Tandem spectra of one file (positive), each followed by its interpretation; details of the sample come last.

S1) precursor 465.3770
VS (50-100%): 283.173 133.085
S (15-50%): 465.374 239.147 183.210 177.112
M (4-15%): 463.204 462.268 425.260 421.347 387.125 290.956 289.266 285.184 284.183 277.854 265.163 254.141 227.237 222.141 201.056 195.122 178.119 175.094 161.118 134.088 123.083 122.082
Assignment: Best ion formula, uncertain: C25H53O7+. This scan alone may not settle the call. RT = 414 s.
Assigned peaks: 161.118 C8H17O3+; 175.094 C8H15O4+; 183.210 C13H27+; 195.122 C8H19O5+; 227.237 C15H31O+; 239.147 C10H23O6+; 265.163 C12H25O6+; 283.173 C12H27O7+; 421.347 C23H49O6+ (C2H4O lost); 465.374 precursor
Ranked candidates for C25H52O7 [M+H]+: CCCCCCCCCCCCCOCCOCCOCCOCCOCCOCCO 0.23; CCCCCCCCC(CCCC)OCCOCCOCCOCCOCCOCCO 0.06; CCCCCCCC(CCCCC)OCCOCCOCCOCCOCCOCCO 0.06; CC(C)CCCCCCCCCCOCCOCCOCCOCCOCCOCCO 0.03; CCCCCCC(CCCCC)COCCOCCOCCOCCOCCOCCO 0.03; none of these 0.59

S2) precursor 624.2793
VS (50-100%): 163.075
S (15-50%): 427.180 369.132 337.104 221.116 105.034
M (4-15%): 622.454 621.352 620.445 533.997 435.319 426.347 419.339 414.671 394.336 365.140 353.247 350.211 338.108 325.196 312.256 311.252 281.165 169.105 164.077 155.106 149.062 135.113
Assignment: Ion C34H42NO10+, likely [M+NH4]+ of C34H38O10; structure open. Class: Benzene and substituted derivatives. This scan alone may not settle the call. RT = 415 s.
Assigned peaks: 105.034 C7H5O+; 155.106 C9H15O2+; 163.075 C10H11O2+; 221.116 C13H17O3+; 337.104 C20H17O5+; 369.132 C21H21O6+

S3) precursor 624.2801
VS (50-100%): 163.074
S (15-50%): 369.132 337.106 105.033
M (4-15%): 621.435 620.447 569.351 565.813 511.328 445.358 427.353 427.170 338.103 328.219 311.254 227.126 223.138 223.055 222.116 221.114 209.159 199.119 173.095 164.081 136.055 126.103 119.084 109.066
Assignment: Ion C34H42NO10+, likely [M+NH4]+ of C34H38O10; structure open. This scan alone may not settle the call. RT = 416 s.
Assigned peaks: 105.033 C7H5O+; 109.066 C7H9O+; 119.084 C9H11+; 163.074 C10H11O2+; 173.095 C12H13O+; 221.114 C13H17O3+; 227.126 C12H19O4+; 337.106 C20H17O5+; 369.132 C21H21O6+; 427.170 C24H27O7+

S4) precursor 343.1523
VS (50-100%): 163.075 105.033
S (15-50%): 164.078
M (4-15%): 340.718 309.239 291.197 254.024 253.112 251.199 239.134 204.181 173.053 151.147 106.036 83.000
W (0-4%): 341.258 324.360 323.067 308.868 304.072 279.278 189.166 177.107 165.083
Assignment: Ion C20H23O5+, likely [M+H]+ of C20H22O5; structure open. This scan alone may not settle the call. RT = 416 s.
Assigned peaks: 105.033 C7H5O+; 163.075 C10H11O2+
Ranked candidates for C20H22O5 [M+H]+: Di(propylene glycol) dibenzoate, CC(COCC(C)OC(=O)c1ccccc1)OC(=O)c1ccccc1 0.31; 2-(2-benzoyloxypropoxy)propyl benzoate, CC(COC(=O)c1ccccc1)OCC(C)OC(=O)c1ccccc1 0.14; 3-(3-benzoyloxypropoxy)propyl benzoate, O=C(OCCCOCCCOC(=O)c1ccccc1)c1ccccc1 0.06; none of these 0.49

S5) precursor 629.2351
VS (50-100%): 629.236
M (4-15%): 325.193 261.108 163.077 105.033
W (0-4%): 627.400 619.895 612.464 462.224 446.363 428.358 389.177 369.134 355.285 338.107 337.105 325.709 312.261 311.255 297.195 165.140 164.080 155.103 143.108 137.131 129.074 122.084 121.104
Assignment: Best ion formula, uncertain: C36H37O10+. This ion alone may not settle the call. RT = 417 s

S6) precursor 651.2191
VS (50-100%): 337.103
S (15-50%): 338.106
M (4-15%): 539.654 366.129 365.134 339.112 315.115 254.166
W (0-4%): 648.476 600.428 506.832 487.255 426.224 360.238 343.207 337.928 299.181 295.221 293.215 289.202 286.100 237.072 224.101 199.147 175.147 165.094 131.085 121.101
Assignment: Ion formula C36H36NaO10+; adduct and structure open. This scan alone may not settle the call. RT = 418 s

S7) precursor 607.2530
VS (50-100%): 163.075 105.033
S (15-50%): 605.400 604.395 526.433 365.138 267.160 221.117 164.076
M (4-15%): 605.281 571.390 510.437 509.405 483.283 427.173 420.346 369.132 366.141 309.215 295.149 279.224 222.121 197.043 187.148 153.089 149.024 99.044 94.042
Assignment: Best ion formula, uncertain: C34H39O10+. This ion alone may not settle the call. RT = 419 s.
Assigned peaks: 99.044 C5H7O2+; 105.033 C7H5O+; 149.024 C8H5O3+; 153.089 C9H13O2+; 163.075 C10H11O2+; 187.148 C14H19+; 197.043 C9H9O5+; 221.117 C13H17O3+; 267.160 C15H23O4+; 369.132 C21H21O6+; 427.173 C24H27O7+

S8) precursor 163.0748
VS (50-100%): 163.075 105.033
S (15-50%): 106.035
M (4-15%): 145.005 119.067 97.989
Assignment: Ion C10H11O2+, likely [M+H]+ of C10H10O2; structure open. RT = 419 s.
Assigned peaks: 105.033 C7H5O+ (C3H6O lost); 163.075 precursor
Ranked candidates for C10H10O2 [M+H]+: Allyl benzoate, C=CCOC(=O)c1ccccc1 0.34; Benzoylacetone, CC(=O)CC(=O)c1ccccc1 0.08; cyclopropyl benzoate, O=C(OC1CC1)c1ccccc1 0.06; none of these 0.52

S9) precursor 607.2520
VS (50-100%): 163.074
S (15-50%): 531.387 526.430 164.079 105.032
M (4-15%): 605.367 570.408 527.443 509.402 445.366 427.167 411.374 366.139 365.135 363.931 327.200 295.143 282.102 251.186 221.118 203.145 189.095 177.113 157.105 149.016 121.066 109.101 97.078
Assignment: Best ion formula, uncertain: C34H39O10+. This ion alone may not settle the call. RT = 421 s.
Assigned peaks: 105.032 C7H5O+; 109.101 C8H13+; 163.074 C10H11O2+; 221.118 C13H17O3+; 251.186 C12H27O5+; 295.143 C23H19+; 365.135 C22H21O5+; 427.167 C31H23O2+

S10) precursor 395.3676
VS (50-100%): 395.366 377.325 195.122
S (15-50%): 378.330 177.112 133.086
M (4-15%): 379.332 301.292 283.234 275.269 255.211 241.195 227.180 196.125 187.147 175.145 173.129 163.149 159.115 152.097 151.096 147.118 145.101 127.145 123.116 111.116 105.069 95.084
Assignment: Best ion formula, uncertain: C29H47+. This scan alone may not settle the call. Much of the strong signal is not assigned to this ion. RT = 422 s

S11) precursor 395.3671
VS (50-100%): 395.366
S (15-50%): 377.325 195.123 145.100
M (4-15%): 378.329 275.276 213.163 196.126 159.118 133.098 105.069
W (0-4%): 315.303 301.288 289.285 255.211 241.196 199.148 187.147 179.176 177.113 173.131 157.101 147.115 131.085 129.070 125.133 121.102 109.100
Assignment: Best ion formula, uncertain: C29H47+. This scan alone may not settle the call. RT = 423 s

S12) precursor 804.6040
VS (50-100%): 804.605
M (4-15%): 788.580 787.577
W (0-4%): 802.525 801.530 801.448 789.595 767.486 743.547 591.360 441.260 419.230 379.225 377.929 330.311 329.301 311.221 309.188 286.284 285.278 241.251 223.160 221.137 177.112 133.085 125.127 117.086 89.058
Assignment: Ion C40H86NO14+, likely [M+NH4]+ of C40H82O14; structure open. RT = 432 s.
Assigned peaks: 89.058 C4H9O2+; 133.085 C6H13O3+; 177.112 C8H17O4+; 221.137 C10H21O5+; 241.251 C16H33O+; 285.278 C18H37O2+; 309.188 C14H29O7+; 311.221 C18H31O4+; 329.301 C20H41O3+; 379.225 C25H31O3+; 591.360 C26H55O14+; 743.547 C38H79O13+ (C2H7NO lost); 787.577 C40H83O14+ (NH3 lost); 804.605 precursor
Ranked candidates for C40H82O14 [M+NH4]+: CCCCCCCCCCCCCCOCCOCCOCCOCCOCCOCCOCCOCCOCCOCCOCCOCCOCCO 0.41; none of these 0.59

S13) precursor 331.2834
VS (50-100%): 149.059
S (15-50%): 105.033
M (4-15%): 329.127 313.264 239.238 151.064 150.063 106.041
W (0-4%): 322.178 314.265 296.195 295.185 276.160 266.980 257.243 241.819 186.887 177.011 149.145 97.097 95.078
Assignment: Ion formula C19H39O4+; adduct and structure open. This scan alone may not settle the call. RT = 434 s

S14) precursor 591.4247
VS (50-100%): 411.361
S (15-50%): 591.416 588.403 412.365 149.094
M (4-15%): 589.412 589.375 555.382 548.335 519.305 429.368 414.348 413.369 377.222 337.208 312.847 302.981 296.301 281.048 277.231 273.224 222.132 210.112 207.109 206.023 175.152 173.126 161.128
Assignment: Best ion formula, uncertain: C35H59O7+. This scan alone may not settle the call. RT = 436 s

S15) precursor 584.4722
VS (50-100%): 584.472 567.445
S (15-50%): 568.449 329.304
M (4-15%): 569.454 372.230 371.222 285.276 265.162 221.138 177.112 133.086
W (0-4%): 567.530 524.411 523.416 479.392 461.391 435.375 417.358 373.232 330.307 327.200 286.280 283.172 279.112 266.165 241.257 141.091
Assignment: [M+NH4]+ of C30H62O9; a weak lead is CCCCCCCCCCCCCCOCCOCCOCCOCCOCCOCCOCCOCCO or something close to it. RT = 438 s.
Assigned peaks: 133.086 C6H13O3+; 177.112 C8H17O4+; 221.138 C10H21O5+; 265.162 C12H25O6+; 283.172 C12H27O7+; 285.276 C18H37O2+; 371.222 C16H35O9+; 479.392 C26H55O7+; 523.416 C28H59O8+ (C2H7NO lost); 524.411 C27H58NO8+ (C3H8O lost); 567.445 C30H63O9+ (NH3 lost); 584.472 precursor
Ranked candidates for C30H62O9 [M+NH4]+: CCCCCCCCCCCCCCOCCOCCOCCOCCOCCOCCOCCOCCO 0.50; none of these 0.50

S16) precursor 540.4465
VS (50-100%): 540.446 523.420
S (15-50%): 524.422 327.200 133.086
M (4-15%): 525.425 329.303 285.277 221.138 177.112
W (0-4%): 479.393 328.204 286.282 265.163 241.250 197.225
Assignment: [M+NH4]+ of C28H58O8; a weak lead is CCCCCCCCCCCCCCOCCOCCOCCOCCOCCOCCOCCO or something close to it. Class: Organooxygen compounds. RT = 440 s.
Assigned peaks: 285.277 C18H37O2+; 327.200 C14H31O8+; 523.420 C28H59O8+ (NH3 lost); 540.446 precursor
Ranked candidates for C28H58O8 [M+NH4]+: CCCCCCCCCCCCCCOCCOCCOCCOCCOCCOCCOCCO 0.65; none of these 0.35

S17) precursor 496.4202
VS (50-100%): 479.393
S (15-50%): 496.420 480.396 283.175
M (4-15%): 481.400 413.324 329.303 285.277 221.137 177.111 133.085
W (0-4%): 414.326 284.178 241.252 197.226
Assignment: [M+NH4]+ of C26H54O7; a weak lead is 3,6,9,12,15,18-Hexaoxadotriacontan-1-ol, CCCCCCCCCCCCCCOCCOCCOCCOCCOCCOCCO or something close to it. Class: Organooxygen compounds. RT = 441 s.
Assigned peaks: 283.175 C12H27O7+; 479.393 C26H55O7+ (NH3 lost); 496.420 precursor
Ranked candidates for C26H54O7 [M+NH4]+: 3,6,9,12,15,18-Hexaoxadotriacontan-1-ol, CCCCCCCCCCCCCCOCCOCCOCCOCCOCCOCCO 0.66; none of these 0.34

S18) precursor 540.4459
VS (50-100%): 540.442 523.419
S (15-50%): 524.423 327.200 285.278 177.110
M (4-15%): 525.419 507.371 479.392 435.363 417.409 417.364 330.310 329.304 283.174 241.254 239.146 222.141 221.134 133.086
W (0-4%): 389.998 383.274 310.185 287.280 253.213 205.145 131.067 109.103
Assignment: [M+NH4]+ of C28H58O8; a weak lead is CCCCCCCCCCCCCCOCCOCCOCCOCCOCCOCCOCCO or something close to it. RT = 441 s.
Assigned peaks: 239.146 C10H23O6+; 241.254 C16H33O+; 283.174 C12H27O7+; 285.278 C18H37O2+; 327.200 C14H31O8+; 435.363 C24H51O6+; 479.392 C26H55O7+ (C2H7NO lost); 523.419 C28H59O8+ (NH3 lost); 540.442 precursor
Ranked candidates for C28H58O8 [M+NH4]+: CCCCCCCCCCCCCCOCCOCCOCCOCCOCCOCCOCCO 0.61; none of these 0.39

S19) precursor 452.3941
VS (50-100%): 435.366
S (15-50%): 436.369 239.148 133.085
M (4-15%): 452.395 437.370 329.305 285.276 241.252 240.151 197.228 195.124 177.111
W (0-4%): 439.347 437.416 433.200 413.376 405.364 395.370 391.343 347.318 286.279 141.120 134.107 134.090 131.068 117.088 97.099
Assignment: [M+NH4]+ of C24H50O6; a weak lead is CCCCCCCCCCCCCCOCCOCCOCCOCCOCCO or something close to it. RT = 442 s.
Assigned peaks: 197.228 C14H29+; 239.148 C10H23O6+; 241.252 C16H33O+; 435.366 C24H51O6+ (NH3 lost); 452.395 precursor
Ranked candidates for C24H50O6 [M+NH4]+: CCCCCCCCCCCCCCOCCOCCOCCOCCOCCO 0.50; none of these 0.50

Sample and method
Sample origin: Homo sapiens
Mass spectrometer: maXis
Material: skin swab
Dataset: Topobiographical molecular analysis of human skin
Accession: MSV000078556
